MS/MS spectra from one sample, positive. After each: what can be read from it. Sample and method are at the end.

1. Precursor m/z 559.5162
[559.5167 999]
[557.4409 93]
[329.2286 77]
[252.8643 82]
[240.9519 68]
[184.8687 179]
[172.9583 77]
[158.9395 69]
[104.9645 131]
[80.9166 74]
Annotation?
Likely inorganic or metal-containing ion. Elutes at 7.2 min.

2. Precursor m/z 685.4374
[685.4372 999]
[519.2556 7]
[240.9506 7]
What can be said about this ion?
Ion formula C42H63NaO4P+; adduct and structure open. This ion alone may not settle the call. Elutes at 7.3 min.

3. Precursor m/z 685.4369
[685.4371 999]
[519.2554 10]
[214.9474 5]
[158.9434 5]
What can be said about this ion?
Best ion formula, uncertain: C42H63NaO4P+. This ion alone may not settle the call. Elutes at 7.3 min.

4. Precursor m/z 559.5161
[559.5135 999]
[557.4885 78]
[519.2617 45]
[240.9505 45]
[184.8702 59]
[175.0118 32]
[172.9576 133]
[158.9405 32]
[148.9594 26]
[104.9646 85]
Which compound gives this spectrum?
Likely inorganic or metal-containing ion. Elutes at 7.6 min.

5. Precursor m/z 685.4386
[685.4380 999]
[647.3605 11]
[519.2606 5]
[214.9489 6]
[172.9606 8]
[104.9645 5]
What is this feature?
Best ion formula, uncertain: C42H63NaO4P+. This ion alone may not settle the call. Elutes at 7.9 min.

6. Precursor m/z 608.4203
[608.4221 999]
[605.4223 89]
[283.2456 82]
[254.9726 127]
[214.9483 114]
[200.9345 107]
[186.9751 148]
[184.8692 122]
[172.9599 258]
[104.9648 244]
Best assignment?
Best ion formula, uncertain: C31H64NO6P2+. This scan alone may not settle the call. Elutes at 7.9 min.

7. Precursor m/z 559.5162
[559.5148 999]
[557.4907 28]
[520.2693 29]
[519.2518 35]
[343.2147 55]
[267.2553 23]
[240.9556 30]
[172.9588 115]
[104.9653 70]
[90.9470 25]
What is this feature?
Likely inorganic or metal-containing ion. Elutes at 8.0 min.

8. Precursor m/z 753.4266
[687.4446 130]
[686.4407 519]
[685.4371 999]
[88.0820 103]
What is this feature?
Ranked ion formulas (unconfirmed): C40H67O9P2+, score 0.10. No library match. Elutes at 8.3 min.

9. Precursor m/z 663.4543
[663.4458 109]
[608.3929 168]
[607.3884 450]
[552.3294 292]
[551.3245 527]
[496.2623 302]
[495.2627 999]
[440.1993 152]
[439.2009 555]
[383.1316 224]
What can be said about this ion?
Ion formula C42H64O4P+; adduct and structure open. This scan alone may not settle the call. Elutes at 8.5 min.

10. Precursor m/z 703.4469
[701.4075 101]
[663.4528 730]
[608.3951 43]
[607.3912 961] = C38H56O4P+
[552.3276 127]
[551.3264 991] = C32H49NaO4P+
[496.2661 57]
[495.2618 999] = C28H41NaO4P+
[439.1982 212]
[172.9604 51] = C3H3NaO5P+
What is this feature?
Best ion formula, uncertain: C42H65NaO5P+. Elutes at 8.5 min.

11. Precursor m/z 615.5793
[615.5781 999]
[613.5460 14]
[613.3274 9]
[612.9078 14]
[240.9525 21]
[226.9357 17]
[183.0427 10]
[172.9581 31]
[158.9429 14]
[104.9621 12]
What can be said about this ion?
Best ion formula, uncertain: C38H76N2NaO2+. This scan alone may not settle the call. Elutes at 8.9 min.

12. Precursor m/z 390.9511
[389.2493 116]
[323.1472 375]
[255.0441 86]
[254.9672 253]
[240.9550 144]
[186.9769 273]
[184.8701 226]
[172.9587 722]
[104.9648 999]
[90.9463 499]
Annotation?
Likely inorganic or metal-containing ion. Elutes at 9.1 min.

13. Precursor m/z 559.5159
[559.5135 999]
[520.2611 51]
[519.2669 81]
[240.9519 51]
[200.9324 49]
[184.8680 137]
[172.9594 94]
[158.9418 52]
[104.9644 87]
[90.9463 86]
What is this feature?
Likely inorganic or metal-containing ion. Elutes at 9.2 min.

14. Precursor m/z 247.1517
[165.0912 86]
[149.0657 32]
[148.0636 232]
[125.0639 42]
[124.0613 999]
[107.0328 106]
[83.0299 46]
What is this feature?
No formula scored well. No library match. Elutes at 9.2 min.

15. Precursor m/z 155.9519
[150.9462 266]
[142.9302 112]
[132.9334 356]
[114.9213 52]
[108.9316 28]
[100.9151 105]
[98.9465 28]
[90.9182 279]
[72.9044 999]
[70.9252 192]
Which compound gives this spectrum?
Likely inorganic or metal-containing ion. Elutes at 9.5 min.

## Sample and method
Study organism: Skin microbe isolates
MS platform: impact HD
Study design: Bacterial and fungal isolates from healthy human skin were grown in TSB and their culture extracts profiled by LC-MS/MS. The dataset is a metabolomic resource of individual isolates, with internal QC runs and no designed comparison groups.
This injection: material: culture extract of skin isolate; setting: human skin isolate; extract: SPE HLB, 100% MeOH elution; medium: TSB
Study: Human Skin Microbiome Isolates
MassIVE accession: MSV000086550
